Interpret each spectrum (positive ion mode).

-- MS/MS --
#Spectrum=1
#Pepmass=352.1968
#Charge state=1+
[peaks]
129.0183|100 (C5H5O4+)
185.0810|92 (C9H13O4+ (loss of C6H17NO4))
143.0341|50 (C6H7O4+)
217.1071|30 (C10H17O5+ (loss of C5H13NO3))
335.1490|18
317.1384|12
203.0912|10 (C9H15O5+ (loss of C6H15NO3))
171.0290|9 (C7H7O5+ (loss of C8H23NO3))
289.1436|9
317.1750|9
335.1861|8
299.1280|6
263.1121|6 (C11H19O7+ (loss of C4H11NO))
271.1331|6
157.0134|6 (C6H5O5+ (loss of C9H25NO3))
139.0027|5
111.0078|4 (C5H3O3+)
243.1384|4
299.1640|4
271.1693|4
Call: Ion C15H30NO8+, likely [M+NH4]+ of C15H26O8; structure open. Likely class: Carboxylic acids and derivatives. A better scan would help confirm this. RT = 6.9 min

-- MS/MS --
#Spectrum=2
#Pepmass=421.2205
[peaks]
341.2670|100
171.0809|94 (C12H11O+)
93.0700|27 (C7H9+)
404.0353|25
105.0702|19 (C8H9+)
145.1013|19 (C11H13+)
109.1016|18 (C8H13+)
95.0858|18 (C7H11+)
123.0807|17 (C8H11O+)
171.1172|17 (C13H15+)
107.0857|16 (C8H11+)
119.0860|16 (C9H11+)
403.2111|16
143.0857|15 (C11H11+)
111.0807|14 (C7H11O+)
83.0496|14 (C5H7O+)
109.0649|14 (C7H9O+)
159.0809|14 (C11H11O+)
133.1014|13 (C10H13+)
121.1013|13 (C9H13+)
101.0599|13 (C5H9O2+)
81.0702|13 (C6H9+)
Call: Ion C21H34NaO7+, likely [M+Na]+ of C21H34O7; structure open. This ion alone may not settle the call. RT = 8.6 min

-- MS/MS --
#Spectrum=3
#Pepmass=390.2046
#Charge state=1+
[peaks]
227.1435|100 (C16H19O+ (loss of C7H10NNaO2))
287.1646|91 (C18H23O3+ (loss of C5H6NNa))
255.1384|83 (C17H19O2+ (loss of C6H10NNaO))
305.1752|75 (C19H24NNaO+•)
209.1328|43 (C16H17+ (loss of C7H12NNaO3))
143.0858|25 (C11H11+)
273.1488|25 (C17H21O3+ (loss of C6H8NNa))
237.1278|22 (C17H17O+ (loss of C6H12NNaO2))
195.1172|21 (C15H15+ (loss of C8H14NNaO3))
131.0858|15 (C10H11+)
213.1277|15 (C15H17O+ (loss of C8H12NNaO2))
147.0805|15 (C10H11O+)
245.1540|14 (C16H21O2+ (loss of C7H8NNaO))
185.1325|13 (C14H17+)
159.0807|12 (C11H11O+)
259.1701|12 (C17H23O2+ (loss of C6H6NNaO))
269.1541|11 (C18H21O2+ (loss of C5H8NNaO))
95.0857|11 (C7H11+)
115.0755|10 (C6H11O2+)
199.1482|10 (C15H19+ (loss of C8H10NNaO3))
119.0857|10 (C9H11+)
183.1170|10 (C14H15+)
Call: Best ion formula, uncertain: C23H29NNaO3+. This ion alone may not settle the call. RT = 9.8 min

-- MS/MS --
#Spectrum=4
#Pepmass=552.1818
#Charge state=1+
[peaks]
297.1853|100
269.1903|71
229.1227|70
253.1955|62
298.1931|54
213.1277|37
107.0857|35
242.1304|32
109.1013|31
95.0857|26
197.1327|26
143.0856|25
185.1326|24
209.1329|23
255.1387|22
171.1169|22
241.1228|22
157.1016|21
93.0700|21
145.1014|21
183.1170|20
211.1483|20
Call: Fragments with one fitting formula: 171.1169 C13H15+, 157.1016 C12H13+, 145.1014 C11H13+, 143.0856 C11H11+, 109.1013 C8H13+, 107.0857 C8H11+, 95.0857 C7H11+, 93.0700 C7H9+. No formula scored well. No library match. RT = 10.4 min

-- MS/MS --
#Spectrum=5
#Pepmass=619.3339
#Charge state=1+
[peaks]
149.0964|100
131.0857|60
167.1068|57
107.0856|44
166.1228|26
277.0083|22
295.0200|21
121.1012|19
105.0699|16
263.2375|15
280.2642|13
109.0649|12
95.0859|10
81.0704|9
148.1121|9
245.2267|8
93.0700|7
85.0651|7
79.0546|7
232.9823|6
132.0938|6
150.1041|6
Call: Fragments with one fitting formula: 166.1228 C10H16NO+, 149.0964 C10H13O+, 148.1121 C10H14N+, 131.0857 C10H11+, 121.1012 C9H13+, 109.0649 C7H9O+, 107.0856 C8H11+, 105.0699 C8H9+, 95.0859 C7H11+, 93.0700 C7H9+, 85.0651 C5H9O+, 81.0704 C6H9+, 79.0546 C6H7+. No formula scored well. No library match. RT = 11.5 min

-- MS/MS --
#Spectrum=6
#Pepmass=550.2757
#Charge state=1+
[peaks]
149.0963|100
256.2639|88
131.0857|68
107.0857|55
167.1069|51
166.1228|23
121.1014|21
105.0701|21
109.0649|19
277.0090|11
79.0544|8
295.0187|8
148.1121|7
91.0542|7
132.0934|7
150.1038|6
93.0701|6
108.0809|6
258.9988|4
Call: Fragments with one fitting formula: 167.1069 C10H15O2+, 166.1228 C10H16NO+, 149.0963 C10H13O+, 148.1121 C10H14N+, 131.0857 C10H11+, 121.1014 C9H13+, 109.0649 C7H9O+, 108.0809 C7H10N+, 107.0857 C8H11+, 105.0701 C8H9+, 93.0701 C7H9+, 91.0542 C7H7+, 79.0544 C6H7+. Tentative formulas, best first: C23H46NNaO10P+ 0.24; C27H40N3O9+ 0.10. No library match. RT = 11.9 min

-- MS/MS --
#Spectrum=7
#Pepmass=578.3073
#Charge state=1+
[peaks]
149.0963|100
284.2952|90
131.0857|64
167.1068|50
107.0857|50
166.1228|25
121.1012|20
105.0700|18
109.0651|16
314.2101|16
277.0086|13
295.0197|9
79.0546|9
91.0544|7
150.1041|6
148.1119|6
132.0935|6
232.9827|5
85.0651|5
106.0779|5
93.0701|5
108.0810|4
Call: Fragments with one fitting formula: 167.1068 C10H15O2+, 166.1228 C10H16NO+, 149.0963 C10H13O+, 148.1119 C10H14N+, 131.0857 C10H11+, 121.1012 C9H13+, 109.0651 C7H9O+, 107.0857 C8H11+, 105.0700 C8H9+, 91.0544 C7H7+, 85.0651 C5H9O+, 79.0546 C6H7+. Tentative formulas, best first: C29H44N3O9+ 0.49; C25H50NNaO10P+ 0.21. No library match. RT = 12.7 min

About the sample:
Source given for the study: environmental samples
MS platform: Q Exactive
Study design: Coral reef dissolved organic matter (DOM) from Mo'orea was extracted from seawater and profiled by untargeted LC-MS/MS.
Material: seawater DOM (PPL extract)
Setting: coral reef, Mo'orea
Method: Q Exactive LC-MS/MS, PPL extract
Dataset: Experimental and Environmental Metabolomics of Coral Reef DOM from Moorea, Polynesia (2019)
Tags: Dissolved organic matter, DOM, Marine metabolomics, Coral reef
